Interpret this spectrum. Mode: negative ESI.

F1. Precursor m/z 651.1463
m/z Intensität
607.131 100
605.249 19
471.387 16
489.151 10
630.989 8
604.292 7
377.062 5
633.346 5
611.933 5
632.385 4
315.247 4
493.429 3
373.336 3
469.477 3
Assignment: Tentative formulas, best first: C31H27N2O14-, score 0.14. tR 68.4 min. Collision energy 35.

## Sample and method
Listed for the study as a whole: Petroselinum crispum, blank sample
MS platform: LTQ-FT (Thermo Fisher Scientific)
Sample: cultivar: Paramount; treatment: greenhouse grown, 34S labeled; tissue: shoot; organism: Petroselinum crispum
Data set: LC-MS analysis of parsley
